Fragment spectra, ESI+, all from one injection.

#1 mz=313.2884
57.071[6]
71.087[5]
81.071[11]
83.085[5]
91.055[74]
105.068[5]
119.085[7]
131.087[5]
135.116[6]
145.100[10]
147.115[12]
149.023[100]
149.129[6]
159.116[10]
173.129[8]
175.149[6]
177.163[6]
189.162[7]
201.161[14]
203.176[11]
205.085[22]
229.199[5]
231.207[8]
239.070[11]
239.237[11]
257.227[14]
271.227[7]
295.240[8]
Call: Small ions: 91.055 C7H7+, 83.085 C6H11+, 81.071 C6H9+, 71.087 C5H11+, 57.071 C4H9+. It comes off at 10.6 min.

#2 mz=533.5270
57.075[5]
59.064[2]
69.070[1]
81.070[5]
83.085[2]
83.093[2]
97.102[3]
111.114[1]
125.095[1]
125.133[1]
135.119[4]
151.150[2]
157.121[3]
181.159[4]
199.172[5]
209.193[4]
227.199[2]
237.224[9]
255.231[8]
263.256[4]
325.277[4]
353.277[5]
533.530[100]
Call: Small ions: 125.133 C9H17+, 97.102 C7H13+, 83.085 C6H11+, 81.070 C6H9+, 69.070 C5H9+. It comes off at 9.8 min.

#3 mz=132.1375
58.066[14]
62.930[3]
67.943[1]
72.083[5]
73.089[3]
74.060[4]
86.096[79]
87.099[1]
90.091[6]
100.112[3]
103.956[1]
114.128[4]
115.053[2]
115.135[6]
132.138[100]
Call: C7H18NO+; most likely C7H17NO as [M+H]+. No structure assigned. It comes off at 11.4 min.
Peak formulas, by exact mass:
  58.066 C3H8N+ loss of C4H10O
  74.060 C3H8NO+ loss of C4H10
  86.096 C5H12N+ loss of C2H6O
  90.091 C4H12NO+ loss of C3H6
  114.128 C7H16N+ loss of H2O
  132.138 C7H18NO+ (precursor)

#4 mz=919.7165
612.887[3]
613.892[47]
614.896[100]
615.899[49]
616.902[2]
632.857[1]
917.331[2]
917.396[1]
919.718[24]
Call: Composition C57H100KO6+; not identified further. Another ion of the same compound would help confirm this. Some main peaks are unassigned, so the spectrum may be mixed. It comes off at 10.4 min.

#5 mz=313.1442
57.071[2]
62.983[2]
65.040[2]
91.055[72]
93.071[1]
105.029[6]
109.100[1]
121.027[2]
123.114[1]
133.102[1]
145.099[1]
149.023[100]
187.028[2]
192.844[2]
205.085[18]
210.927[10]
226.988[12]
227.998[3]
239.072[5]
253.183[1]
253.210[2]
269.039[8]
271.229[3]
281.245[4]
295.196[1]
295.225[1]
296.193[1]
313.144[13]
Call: Likely Benzyl butyl phthalate, CCCCOC(=O)c1ccccc1C(=O)OCc1ccccc1 or a close isomer (C19H20O4, [M+H]+). Likely class: Benzene and substituted derivatives. It comes off at 11.5 min.
Structure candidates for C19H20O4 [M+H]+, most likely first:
  Benzyl butyl phthalate, CCCCOC(=O)c1ccccc1C(=O)OCc1ccccc1: 44%
  other: 56%
Peak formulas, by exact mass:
  91.055 C7H7+
  149.023 C8H5O3+
  205.085 C12H13O3+
  239.072 C15H11O3+ loss of C4H10O
  313.144 C19H21O4+ (precursor)

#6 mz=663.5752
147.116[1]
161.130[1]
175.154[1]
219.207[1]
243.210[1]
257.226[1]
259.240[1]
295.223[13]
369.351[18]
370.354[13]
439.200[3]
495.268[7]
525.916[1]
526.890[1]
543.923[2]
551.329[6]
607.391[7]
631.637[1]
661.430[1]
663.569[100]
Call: Composition C45H75O3+; not identified further. A better scan would help confirm this. It comes off at 10.3 min.

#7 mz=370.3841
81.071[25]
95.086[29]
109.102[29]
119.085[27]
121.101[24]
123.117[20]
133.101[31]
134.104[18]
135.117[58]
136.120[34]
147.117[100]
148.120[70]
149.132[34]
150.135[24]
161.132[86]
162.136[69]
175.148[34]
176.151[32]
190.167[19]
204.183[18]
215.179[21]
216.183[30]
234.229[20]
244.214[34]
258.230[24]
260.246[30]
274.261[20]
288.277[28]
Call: Small ions: 161.132 C12H17+, 147.117 C11H15+, 135.117 C10H15+, 133.101 C10H13+, 123.117 C9H15+, 121.101 C9H13+, 119.085 C9H11+, 109.102 C8H13+, 95.086 C7H11+, 81.071 C6H9+. It comes off at 10.7 min.

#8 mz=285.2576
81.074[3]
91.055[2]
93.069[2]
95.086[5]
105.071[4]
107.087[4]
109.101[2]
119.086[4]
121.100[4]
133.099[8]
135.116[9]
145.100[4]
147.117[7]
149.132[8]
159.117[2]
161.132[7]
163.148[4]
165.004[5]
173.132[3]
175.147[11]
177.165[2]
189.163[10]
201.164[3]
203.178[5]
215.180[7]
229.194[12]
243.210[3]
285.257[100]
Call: [M+H-2H2O]+ of C21H36O2; best candidate, uncertain: pregnanediol, CC(O)C1CCC2C3CCC4CC(O)CCC4(C)C3CCC12C. It comes off at 10.9 min.
Structure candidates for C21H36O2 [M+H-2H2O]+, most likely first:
  pregnanediol, CC(O)C1CCC2C3CCC4CC(O)CCC4(C)C3CCC12C: 52%
  other: 48%
Peak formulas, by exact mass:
  91.055 C7H7+
  93.069 C7H9+
  95.086 C7H11+
  107.087 C8H11+
  109.101 C8H13+
  119.086 C9H11+
  121.100 C9H13+
  135.116 C10H15+
  145.100 C11H13+
  147.117 C11H15+
  149.132 C11H17+
  159.117 C12H15+
  161.132 C12H17+
  163.148 C12H19+
  173.132 C13H17+
  175.147 C13H19+
  189.163 C14H21+ loss of C7H12
  201.164 C15H21+ loss of C6H12
  203.178 C15H23+ loss of C6H10
  215.180 C16H23+ loss of C5H10
  229.194 C17H25+ loss of C4H8
  243.210 C18H27+ loss of C3H6
  285.257 C21H33+ (precursor)

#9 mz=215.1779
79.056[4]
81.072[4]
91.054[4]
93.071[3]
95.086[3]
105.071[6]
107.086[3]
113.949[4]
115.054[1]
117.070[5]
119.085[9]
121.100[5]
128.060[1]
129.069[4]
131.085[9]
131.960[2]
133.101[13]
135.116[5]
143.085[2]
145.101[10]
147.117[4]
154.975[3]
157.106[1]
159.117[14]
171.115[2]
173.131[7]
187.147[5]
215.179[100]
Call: Composition C16H23+; not identified further. A better scan would help confirm this. It comes off at 10.9 min.
Peak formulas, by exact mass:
  91.054 C7H7+
  93.071 C7H9+
  95.086 C7H11+
  105.071 C8H9+
  107.086 C8H11+
  115.054 C9H7+
  117.070 C9H9+ loss of C7H14
  119.085 C9H11+ loss of C7H12
  121.100 C9H13+ loss of C7H10
  129.069 C10H9+ loss of C6H14
  131.085 C10H11+ loss of C6H12
  133.101 C10H13+ loss of C6H10
  135.116 C10H15+ loss of C6H8
  143.085 C11H11+ loss of C5H12
  145.101 C11H13+ loss of C5H10
  147.117 C11H15+ loss of C5H8
  159.117 C12H15+ loss of C4H8
  171.115 C13H15+ loss of C3H8
  173.131 C13H17+ loss of C3H6
  187.147 C14H19+ loss of C2H4
  215.179 C16H23+ (precursor)

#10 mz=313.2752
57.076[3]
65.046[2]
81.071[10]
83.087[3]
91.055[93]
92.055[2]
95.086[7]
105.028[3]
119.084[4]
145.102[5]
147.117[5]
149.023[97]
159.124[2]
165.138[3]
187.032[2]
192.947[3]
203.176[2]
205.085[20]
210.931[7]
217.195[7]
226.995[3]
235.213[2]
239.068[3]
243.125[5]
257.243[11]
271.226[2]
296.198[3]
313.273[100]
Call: Ion formula probably C19H37O3+. It comes off at 10.2 min.

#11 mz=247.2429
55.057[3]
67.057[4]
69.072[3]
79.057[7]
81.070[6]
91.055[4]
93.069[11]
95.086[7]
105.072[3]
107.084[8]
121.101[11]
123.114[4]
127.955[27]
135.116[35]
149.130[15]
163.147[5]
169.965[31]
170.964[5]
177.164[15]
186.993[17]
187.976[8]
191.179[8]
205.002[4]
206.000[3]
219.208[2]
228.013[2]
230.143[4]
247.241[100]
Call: Composition C18H31+; not identified further. It comes off at 10.6 min.

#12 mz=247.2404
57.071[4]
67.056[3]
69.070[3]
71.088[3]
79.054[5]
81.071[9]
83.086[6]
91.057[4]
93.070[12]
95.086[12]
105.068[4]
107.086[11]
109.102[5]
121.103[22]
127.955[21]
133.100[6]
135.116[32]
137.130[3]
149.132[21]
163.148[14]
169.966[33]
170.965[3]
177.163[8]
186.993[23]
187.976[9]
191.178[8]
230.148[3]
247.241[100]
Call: Composition C18H31+; not identified further. It comes off at 10.7 min.
Peak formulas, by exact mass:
  69.070 C5H9+
  79.054 C6H7+
  81.071 C6H9+
  83.086 C6H11+
  93.070 C7H9+
  95.086 C7H11+
  107.086 C8H11+
  109.102 C8H13+
  133.100 C10H13+
  135.116 C10H15+
  149.132 C11H17+ loss of C7H14
  163.148 C12H19+ loss of C6H12
  177.163 C13H21+ loss of C5H10
  191.178 C14H23+ loss of C4H8
  247.241 C18H31+ (precursor)

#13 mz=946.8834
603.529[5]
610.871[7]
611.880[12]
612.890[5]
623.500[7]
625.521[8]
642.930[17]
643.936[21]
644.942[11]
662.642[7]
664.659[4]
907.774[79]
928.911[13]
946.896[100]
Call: Ion formula probably C60H116NO6+. It comes off at 10.7 min.

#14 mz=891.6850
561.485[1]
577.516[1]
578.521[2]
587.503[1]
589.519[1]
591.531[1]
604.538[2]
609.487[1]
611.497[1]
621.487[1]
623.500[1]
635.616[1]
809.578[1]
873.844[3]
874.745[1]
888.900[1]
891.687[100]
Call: Ion formula probably C55H96KO6+. Another ion of the same compound would help confirm this. It comes off at 10.1 min.
Peak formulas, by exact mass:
  561.485 C36H65O4+
  577.516 C37H69O4+
  587.503 C38H67O4+
  589.519 C38H69O4+
  635.616 C45H79O+
  891.687 C55H96KO6+ (precursor)

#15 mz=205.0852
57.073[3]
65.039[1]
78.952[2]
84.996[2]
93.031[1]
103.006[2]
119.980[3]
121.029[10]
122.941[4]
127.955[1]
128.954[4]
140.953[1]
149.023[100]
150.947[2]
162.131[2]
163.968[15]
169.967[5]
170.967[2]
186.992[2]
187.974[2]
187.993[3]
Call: Likely Monobutyl phthalate, CCCCOC(=O)c1ccccc1C(=O)O or a close isomer (C12H14O4, [M+H-H2O]+). Likely class: Benzene and substituted derivatives. It comes off at 10.0 min.
Structure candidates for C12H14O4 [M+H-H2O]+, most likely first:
  Monobutyl phthalate, CCCCOC(=O)c1ccccc1C(=O)O: 40%
  other: 60%
Peak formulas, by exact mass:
  121.029 C7H5O2+ loss of C5H8O
  149.023 C8H5O3+ loss of C4H8

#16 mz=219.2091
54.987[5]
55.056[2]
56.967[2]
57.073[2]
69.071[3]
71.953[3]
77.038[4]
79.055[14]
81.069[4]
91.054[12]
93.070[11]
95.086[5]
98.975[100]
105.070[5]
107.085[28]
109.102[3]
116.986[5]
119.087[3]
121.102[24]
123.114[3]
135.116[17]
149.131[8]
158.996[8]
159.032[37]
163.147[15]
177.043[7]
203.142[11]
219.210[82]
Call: Ion formula probably C16H27+. This spectrum alone may not be enough to confirm it. It comes off at 11.0 min.

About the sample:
This injection: run type: pooled QC
Dataset: Metabolomics Workbench ST000686 - GNPS - Lipodomics and Gestational bisphenol A (BPA) exposure
MassIVE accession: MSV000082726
